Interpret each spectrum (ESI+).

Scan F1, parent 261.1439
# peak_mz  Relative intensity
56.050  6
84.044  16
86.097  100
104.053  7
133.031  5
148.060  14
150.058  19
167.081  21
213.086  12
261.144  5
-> Likely Leu-Glu, CC(C)CC(N)C(=O)NC(CCC(=O)O)C(=O)O or a close isomer (C11H20N2O5, [M+H]+). Class: Carboxylic acids and derivatives. Estimated probability 0.84. RT = 144 s.
Candidates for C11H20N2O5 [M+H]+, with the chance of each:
Leu-Glu, CC(C)CC(N)C(=O)NC(CCC(=O)O)C(=O)O: 84%
other: 16%
Peak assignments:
56.050 = C3H6N+
84.044 = C4H6NO+
86.097 = C5H12N+
148.060 = C5H10NO4+
167.081 = C8H11N2O2+ (C3H10O3 lost)
213.086 = C9H13N2O4+ (C2H8O lost)
261.144 = precursor

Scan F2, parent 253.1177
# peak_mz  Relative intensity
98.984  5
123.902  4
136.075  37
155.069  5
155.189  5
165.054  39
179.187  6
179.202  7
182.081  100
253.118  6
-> Likely formula C12H16N2O4 ([M+H]+, ion C12H17N2O4+). Class: Carboxylic acids and derivatives. A better scan would help confirm this. Estimated probability 0.92. RT = 180 s.
Candidates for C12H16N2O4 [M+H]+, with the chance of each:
CC(N)C(=O)NC(Cc1ccc(O)cc1)C(=O)O: 45%
CNCC(=O)NC(Cc1ccc(O)cc1)C(=O)O: 3%
other: 52%
Peak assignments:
136.075 = C8H10NO+
165.054 = C9H9O3+ (C3H8N2O lost)
182.081 = C9H12NO3+ (C3H5NO lost)
253.118 = precursor

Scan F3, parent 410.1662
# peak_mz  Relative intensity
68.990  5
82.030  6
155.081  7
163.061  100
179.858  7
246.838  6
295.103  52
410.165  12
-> Likely Queuosine, N=c1nc(O)c2c(CNC3C=CC(O)C3O)cn(C3OC(CO)C(O)C3O)c2[nH]1 (C17H23N5O7, [M+H]+). Class: Pyrrolopyrimidines. Estimated probability 0.70. RT = 171 s.
Candidates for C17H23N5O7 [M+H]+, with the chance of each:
Queuosine, N=c1nc(O)c2c(CNC3C=CC(O)C3O)cn(C3OC(CO)C(O)C3O)c2[nH]1: 70%
other: 30%
Peak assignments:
82.030 = C4H4NO+
155.081 = C7H11N2O2+
163.061 = C7H7N4O+
295.103 = C12H15N4O5+
410.165 = precursor

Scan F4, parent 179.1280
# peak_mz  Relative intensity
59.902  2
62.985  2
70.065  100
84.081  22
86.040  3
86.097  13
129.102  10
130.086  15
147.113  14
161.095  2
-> Fragments with one fitting formula: 147.113 C6H15N2O2+, 86.097 C5H12N+, 84.081 C5H10N+. Possible markers: 84.081 (lysine or pipecolate immonium). RT = 160 s

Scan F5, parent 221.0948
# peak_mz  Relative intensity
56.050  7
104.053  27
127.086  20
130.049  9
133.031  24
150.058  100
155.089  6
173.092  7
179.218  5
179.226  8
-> [M+H]+ of C8H16N2O3S; a weak lead is Alanyl-methionine, CSCCC(NC(=O)C(C)N)C(=O)O or something close to it. Class: Carboxylic acids and derivatives. Estimated probability 0.65. RT = 124 s.
Candidates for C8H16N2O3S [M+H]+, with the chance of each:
Alanyl-methionine, CSCCC(NC(=O)C(C)N)C(=O)O: 65%
other: 35%
Peak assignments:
56.050 = C3H6N+
104.053 = C4H10NS+
127.086 = C6H11N2O+ (C2H6O2S lost)
130.049 = C5H8NO3+ (C3H9NS lost)
133.031 = C5H9O2S+ (C3H8N2O lost)
150.058 = C5H12NO2S+ (C3H5NO lost)
173.092 = C7H13N2O3+ (CH4S lost)

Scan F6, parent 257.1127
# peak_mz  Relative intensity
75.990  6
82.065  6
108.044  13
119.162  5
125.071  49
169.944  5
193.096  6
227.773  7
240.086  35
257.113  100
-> Tentatively 1-(beta-Ribofuranosyl)-1,4-dihydronicotinamide, NC(=O)C1=CN(C2OC(CO)C(O)C2O)C=CC1 (C11H16N2O5, [M+H]+). Estimated probability 0.54. RT = 148 s.
Candidates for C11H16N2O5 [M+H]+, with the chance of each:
1-(beta-Ribofuranosyl)-1,4-dihydronicotinamide, NC(=O)C1=CN(C2OC(CO)C(O)C2O)C=CC1: 54%
NC(=O)C1=CN(C2(O)COC(CO)C2O)C=CC1: 3%
other: 43%
Peak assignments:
82.065 = C5H8N+
108.044 = C6H6NO+
125.071 = C6H9N2O+
193.096 = C10H13N2O2+ (CH2O2 + H2O lost)
240.086 = C11H14NO5+ (NH3 lost)
257.113 = precursor

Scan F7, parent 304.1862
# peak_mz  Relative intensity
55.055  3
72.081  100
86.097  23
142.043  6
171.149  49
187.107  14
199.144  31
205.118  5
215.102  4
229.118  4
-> [M+H]+ of C13H25N3O5; a weak lead is Val-Val-Ser, CC(C)C(N)C(=O)NC(C(=O)NC(CO)C(=O)O)C(C)C or something close to it. Class: Polypeptides. Estimated probability 0.68. RT = 142 s.
Candidates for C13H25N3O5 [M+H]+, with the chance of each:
Val-Val-Ser, CC(C)C(N)C(=O)NC(C(=O)NC(CO)C(=O)O)C(C)C: 68%
other: 32%
Peak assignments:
72.081 = C4H10N+
86.097 = C5H12N+
171.149 = C9H19N2O+
187.107 = C8H15N2O3+
199.144 = C10H19N2O2+
205.118 = C8H17N2O4+ (C5H9NO lost)
215.102 = C9H15N2O4+ (C4H11NO lost)
229.118 = C10H17N2O4+ (C3H9NO lost)

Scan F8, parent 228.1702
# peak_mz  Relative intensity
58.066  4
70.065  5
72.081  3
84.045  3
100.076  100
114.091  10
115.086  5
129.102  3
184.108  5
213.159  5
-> Likely formula C11H21N3O2 ([M+H]+, ion C11H22N3O2+). Estimated probability 0.86. RT = 157 s.
Peak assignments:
70.065 = C4H8N+
100.076 = C5H10NO+
114.091 = C6H12NO+
115.086 = C5H11N2O+
184.108 = C8H14N3O2+ (C3H8 lost)

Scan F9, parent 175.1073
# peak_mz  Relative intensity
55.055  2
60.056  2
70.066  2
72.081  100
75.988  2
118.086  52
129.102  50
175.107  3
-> Likely Gly-Val, CC(C)C(NC(=O)CN)C(=O)O or a close isomer (C7H14N2O3, [M+H]+). Estimated probability 0.81. RT = 108 s.
Candidates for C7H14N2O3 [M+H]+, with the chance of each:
Gly-Val, CC(C)C(NC(=O)CN)C(=O)O: 81%
other: 19%
Peak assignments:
72.081 = C4H10N+
118.086 = C5H12NO2+ (C2H3NO lost)
129.102 = C6H13N2O+ (CH2O2 lost)
175.107 = precursor

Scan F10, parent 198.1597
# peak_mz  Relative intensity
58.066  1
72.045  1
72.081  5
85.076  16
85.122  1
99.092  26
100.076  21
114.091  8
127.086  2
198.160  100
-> Tentative composition C10H20N3O+. Estimated probability 0.70. RT = 182 s.
Peak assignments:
72.045 = C3H6NO+
72.081 = C4H10N+
85.076 = C4H9N2+
99.092 = C5H11N2+ (C5H9NO lost)
100.076 = C5H10NO+ (C5H10N2 lost)
114.091 = C6H12NO+ (C4H8N2 lost)
127.086 = C6H11N2O+ (C4H9N lost)
198.160 = precursor

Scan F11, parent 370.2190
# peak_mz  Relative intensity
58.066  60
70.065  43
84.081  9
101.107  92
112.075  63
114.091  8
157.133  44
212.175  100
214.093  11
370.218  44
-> Fragments with one fitting formula: 157.133 C8H17N2O+, 114.091 C6H12NO+, 112.075 C6H10NO+, 101.107 C5H13N2+, 84.081 C5H10N+. Ranked ion formulas (unconfirmed): C15H28N7O4+ (score 0.10, explains 67%). RT = 133 s

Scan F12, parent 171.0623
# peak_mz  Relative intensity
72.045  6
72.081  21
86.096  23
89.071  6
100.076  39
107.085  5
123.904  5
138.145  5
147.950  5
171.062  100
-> Unknown. RT = 153 s

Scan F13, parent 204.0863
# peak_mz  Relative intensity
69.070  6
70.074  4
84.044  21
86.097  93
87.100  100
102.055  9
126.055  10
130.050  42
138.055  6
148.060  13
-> Likely formula C8H13NO5 ([M+H]+, ion C8H14NO5+). Class: Carboxylic acids and derivatives. Estimated probability 0.95. RT = 155 s.
Candidates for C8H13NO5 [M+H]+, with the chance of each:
2-(propanoylamino)pentanedioic acid, CCC(=O)NC(CCC(=O)O)C(=O)O: 34%
other: 66%
Peak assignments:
69.070 = C5H9+
84.044 = C4H6NO+
86.097 = C5H12N+
102.055 = C4H8NO2+
126.055 = C6H8NO2+ (C2H6O3 lost)
130.050 = C5H8NO3+ (C3H6O2 lost)
138.055 = C7H8NO2+ (CH6O3 lost)
148.060 = C5H10NO4+ (C3H4O lost)

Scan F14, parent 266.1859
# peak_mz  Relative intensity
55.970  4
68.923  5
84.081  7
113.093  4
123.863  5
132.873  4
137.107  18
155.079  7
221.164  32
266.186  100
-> Mass differences fit CH3NO to 221.164. Fragments with one fitting formula: 137.107 C8H13N2+. RT = 139 s

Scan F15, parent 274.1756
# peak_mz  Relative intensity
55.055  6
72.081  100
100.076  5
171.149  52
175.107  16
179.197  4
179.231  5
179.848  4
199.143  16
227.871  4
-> [M+H]+ of C12H23N3O4; a weak lead is Val-Val-Gly, CC(C)C(N)C(=O)NC(C(=O)NCC(=O)O)C(C)C or something close to it. Estimated probability 0.57. RT = 174 s.
Candidates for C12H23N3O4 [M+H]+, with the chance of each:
Val-Val-Gly, CC(C)C(N)C(=O)NC(C(=O)NCC(=O)O)C(C)C: 57%
other: 43%
Peak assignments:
55.055 = C4H7+
72.081 = C4H10N+
100.076 = C5H10NO+
171.149 = C9H19N2O+
175.107 = C7H15N2O3+ (C5H9NO lost)
199.143 = C10H19N2O2+ (C2H5NO2 lost)

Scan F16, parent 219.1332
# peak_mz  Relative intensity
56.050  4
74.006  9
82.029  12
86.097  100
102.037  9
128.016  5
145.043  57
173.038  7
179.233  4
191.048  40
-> Likely formula C9H18N2O4 ([M+H]+, ion C9H19N2O4+). Class: Carboxylic acids and derivatives. Estimated probability 0.70. RT = 98 s.
Peak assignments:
82.029 = C4H4NO+
86.097 = C5H12N+

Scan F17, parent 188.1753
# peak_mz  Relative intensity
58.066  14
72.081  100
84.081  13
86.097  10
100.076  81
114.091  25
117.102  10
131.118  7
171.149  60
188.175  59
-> Likely N8-Acetylspermidine, CC(=O)NCCCCNCCCN or a close isomer (C9H21N3O, [M+H]+). Estimated probability 0.72. RT = 128 s.
Candidates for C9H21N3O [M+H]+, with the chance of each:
N1-Acetylspermidine, CC(=O)NCCCNCCCCN: 30%
N8-Acetylspermidine, CC(=O)NCCCCNCCCN: 6%
other: 64%
Peak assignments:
58.066 = C3H8N+
72.081 = C4H10N+
84.081 = C5H10N+
86.097 = C5H12N+
100.076 = C5H10NO+ (C4H12N2 lost)
114.091 = C6H12NO+ (C3H10N2 lost)
117.102 = C5H13N2O+ (C4H9N lost)
131.118 = C6H15N2O+ (C3H7N lost)
171.149 = C9H19N2O+ (NH3 lost)
188.175 = precursor

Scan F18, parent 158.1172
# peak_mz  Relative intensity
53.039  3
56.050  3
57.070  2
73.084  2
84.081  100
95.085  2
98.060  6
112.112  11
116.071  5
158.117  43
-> Likely formula C8H15NO2 ([M+H]+, ion C8H16NO2+). Estimated probability 0.73. RT = 130 s.
Peak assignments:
84.081 = C5H10N+ (C3H6O2 lost)
98.060 = C5H8NO+ (C3H8O lost)
112.112 = C7H14N+ (CH2O2 lost)
116.071 = C5H10NO2+ (C3H6 lost)
158.117 = precursor

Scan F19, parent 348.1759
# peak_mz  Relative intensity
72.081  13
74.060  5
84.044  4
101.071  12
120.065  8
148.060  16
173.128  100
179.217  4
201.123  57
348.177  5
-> [M+H]+ of C14H25N3O7; a weak lead is Thr-Val-Glu, CC(C)C(NC(=O)C(N)C(C)O)C(=O)NC(CCC(=O)O)C(=O)O or something close to it. Estimated probability 0.53. RT = 121 s.
Candidates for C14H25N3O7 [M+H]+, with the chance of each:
Thr-Val-Glu, CC(C)C(NC(=O)C(N)C(C)O)C(=O)NC(CCC(=O)O)C(=O)O: 53%
other: 47%
Peak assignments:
72.081 = C4H10N+
74.060 = C3H8NO+
84.044 = C4H6NO+
101.071 = C4H9N2O+
120.065 = C4H10NO3+
148.060 = C5H10NO4+
173.128 = C8H17N2O2+
201.123 = C9H17N2O3+
348.177 = precursor

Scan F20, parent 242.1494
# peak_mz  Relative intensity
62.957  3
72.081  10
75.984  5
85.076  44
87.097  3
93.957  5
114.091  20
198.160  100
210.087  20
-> Tentative composition C11H20N3O3+. Estimated probability 0.55. RT = 177 s.
Peak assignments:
72.081 = C4H10N+
85.076 = C4H9N2+
114.091 = C6H12NO+
198.160 = C10H20N3O+ (CO2 lost)

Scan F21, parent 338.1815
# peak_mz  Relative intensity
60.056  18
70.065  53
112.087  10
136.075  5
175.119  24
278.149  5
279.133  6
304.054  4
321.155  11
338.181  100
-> [M+H]+ of C15H23N5O4; a weak lead is Arginyltyrosine, N=C(N)NCCCC(N)C(=O)NC(Cc1ccc(O)cc1)C(=O)O or something close to it. Class: Carboxylic acids and derivatives. Estimated probability 0.51. RT = 106 s.
Candidates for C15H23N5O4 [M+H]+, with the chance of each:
Arginyltyrosine, N=C(N)NCCCC(N)C(=O)NC(Cc1ccc(O)cc1)C(=O)O: 25%
Kyotorphin, N=C(N)NCCCC(NC(=O)C(N)Cc1ccc(O)cc1)C(=O)O: 10%
other: 65%
Peak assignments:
70.065 = C4H8N+
112.087 = C5H10N3+
136.075 = C8H10NO+
175.119 = C6H15N4O2+
278.149 = C14H20N3O3+ (CH4N2O lost)
279.133 = C14H19N2O4+ (CH5N3 lost)
321.155 = C15H21N4O4+ (NH3 lost)
338.181 = precursor

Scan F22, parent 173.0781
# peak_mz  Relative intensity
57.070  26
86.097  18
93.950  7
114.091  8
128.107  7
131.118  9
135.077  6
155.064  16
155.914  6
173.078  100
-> No annotation. RT = 175 s

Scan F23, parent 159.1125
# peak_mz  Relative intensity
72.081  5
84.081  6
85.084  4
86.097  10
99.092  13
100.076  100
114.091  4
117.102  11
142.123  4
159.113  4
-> Tentatively N-(3-acetamidopropyl)acetamide, CC(=O)NCCCNC(C)=O (C7H14N2O2, [M+H]+). Class: Carboxylic acids and derivatives. Estimated probability 0.70. RT = 130 s.
Candidates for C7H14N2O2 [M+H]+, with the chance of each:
N-(3-acetamidopropyl)acetamide, CC(=O)NCCCNC(C)=O: 70%
other: 30%
Peak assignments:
72.081 = C4H10N+ (C3H5NO2 lost)
84.081 = C5H10N+ (C2H5NO2 lost)
86.097 = C5H12N+ (C2H3NO2 lost)
99.092 = C5H11N2+ (C2H4O2 lost)
100.076 = C5H10NO+ (C2H5NO lost)
114.091 = C6H12NO+ (CH3NO lost)
117.102 = C5H13N2O+ (C2H2O lost)
159.113 = precursor

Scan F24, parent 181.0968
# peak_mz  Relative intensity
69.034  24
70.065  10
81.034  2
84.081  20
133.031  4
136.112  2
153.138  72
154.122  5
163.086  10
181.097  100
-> Tentative composition C9H13N2O2+. RT = 169 s

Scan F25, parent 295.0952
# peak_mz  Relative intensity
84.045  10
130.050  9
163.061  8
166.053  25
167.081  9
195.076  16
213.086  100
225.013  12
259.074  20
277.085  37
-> [M+H]+ of C10H18N2O6S; a weak lead is C[S+]([O-])CCC(NC(=O)C(N)CCC(=O)O)C(=O)O or something close to it. Estimated probability 0.52. RT = 145 s.
Candidates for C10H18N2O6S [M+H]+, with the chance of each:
C[S+]([O-])CCC(NC(=O)C(N)CCC(=O)O)C(=O)O: 39%
other: 61%
Peak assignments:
84.045 = C4H6NO+
130.050 = C5H8NO3+
163.061 = C6H11O5+
166.053 = C5H12NO3S+
167.081 = C8H11N2O2+
195.076 = C9H11N2O3+
213.086 = C9H13N2O4+ (CH6O2S lost)
259.074 = C10H15N2O4S+ (2 H2O lost)
277.085 = C10H17N2O5S+ (H2O lost)

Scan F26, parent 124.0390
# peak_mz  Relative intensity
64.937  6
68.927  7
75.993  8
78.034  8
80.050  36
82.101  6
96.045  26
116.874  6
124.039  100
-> Likely nicotinic acid, O=C(O)c1cccnc1 (C6H5NO2, [M+H]+). Class: Pyridines and derivatives. Estimated probability 0.85. RT = 129 s.
Candidates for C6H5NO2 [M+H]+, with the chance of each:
nicotinic acid, O=C(O)c1cccnc1: 85%
other: 15%
Peak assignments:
78.034 = C5H4N+ (CH2O2 lost)
80.050 = C5H6N+ (CO2 lost)
96.045 = C5H6NO+ (CO lost)
124.039 = precursor

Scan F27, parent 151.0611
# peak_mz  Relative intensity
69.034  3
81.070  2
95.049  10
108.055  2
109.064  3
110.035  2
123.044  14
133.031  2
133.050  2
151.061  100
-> Tentative composition C6H7N4O+. RT = 104 s

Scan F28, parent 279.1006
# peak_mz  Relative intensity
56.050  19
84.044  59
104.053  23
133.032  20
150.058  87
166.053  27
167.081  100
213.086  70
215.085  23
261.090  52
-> [M+H]+ of C10H18N2O5S; a weak lead is Glu-Met, CSCCC(NC(=O)C(N)CCC(=O)O)C(=O)O or something close to it. Class: Carboxylic acids and derivatives. Estimated probability 0.52. RT = 142 s.
Candidates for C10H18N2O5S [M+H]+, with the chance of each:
Glu-Met, CSCCC(NC(=O)C(N)CCC(=O)O)C(=O)O: 52%
gamma-Glutamylmethionine, CSCCC(NC(=O)CCC(N)C(=O)O)C(=O)O: 5%
other: 43%
Peak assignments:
56.050 = C3H6N+
84.044 = C4H6NO+
104.053 = C4H10NS+
133.032 = C5H9O2S+
150.058 = C5H12NO2S+
166.053 = C5H12NO3S+
167.081 = C8H11N2O2+
213.086 = C9H13N2O4+ (CH6OS lost)
215.085 = C9H15N2O2S+ (CH2O2 + H2O lost)
261.090 = C10H17N2O4S+ (H2O lost)

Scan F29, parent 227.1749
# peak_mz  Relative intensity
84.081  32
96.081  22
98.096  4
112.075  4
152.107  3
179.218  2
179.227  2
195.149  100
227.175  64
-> Likely formula C12H22N2O2 ([M+H]+, ion C12H23N2O2+). Estimated probability 0.83. RT = 183 s.
Candidates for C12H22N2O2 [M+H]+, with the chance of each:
COC(C)(C)CN1CCC(NC2CC2)C1=O: 7%
3-(2-methoxy-2-methylpropyl)-1,3-diazaspiro[4.4]nonan-4-one, COC(C)(C)CN1CNC2(CCCC2)C1=O: 3%
other: 90%
Peak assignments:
84.081 = C5H10N+
96.081 = C6H10N+
98.096 = C6H12N+
112.075 = C6H10NO+
195.149 = C11H19N2O+ (CH4O lost)
227.175 = precursor

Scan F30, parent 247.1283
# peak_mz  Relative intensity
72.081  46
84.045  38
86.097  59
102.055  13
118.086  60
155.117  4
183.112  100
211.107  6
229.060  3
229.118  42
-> [M+H]+ of C10H18N2O5; a weak lead is H-glu-val-oh, CC(C)C(NC(=O)C(N)CCC(=O)O)C(=O)O or something close to it. Class: Carboxylic acids and derivatives. Estimated probability 0.65. RT = 113 s.
Candidates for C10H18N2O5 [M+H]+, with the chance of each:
H-glu-val-oh, CC(C)C(NC(=O)C(N)CCC(=O)O)C(=O)O: 65%
gamma-glutamylvaline, CC(C)C(NC(=O)CCC(N)C(=O)O)C(=O)O: 4%
other: 31%
Peak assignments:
72.081 = C4H10N+
84.045 = C4H6NO+
86.097 = C5H12N+
102.055 = C4H8NO2+
118.086 = C5H12NO2+
155.117 = C8H15N2O+ (C2H4O4 lost)
183.112 = C9H15N2O2+ (CH2O2 + H2O lost)
211.107 = C10H15N2O3+ (2 H2O lost)
229.118 = C10H17N2O4+ (H2O lost)

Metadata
Study design: Untargeted comparative metabolomics of C. elegans wild type and hacl-1 alpha-oxidation mutants, including citronellic acid supplementation and cyclopropane-lipid-deficient bacterial diet. These runs are pooled samples used for MS/MS acquisition.
Method: positive ionization, MS/MS, C18 HPLC-HRMS
Run type: pooled QC
Study: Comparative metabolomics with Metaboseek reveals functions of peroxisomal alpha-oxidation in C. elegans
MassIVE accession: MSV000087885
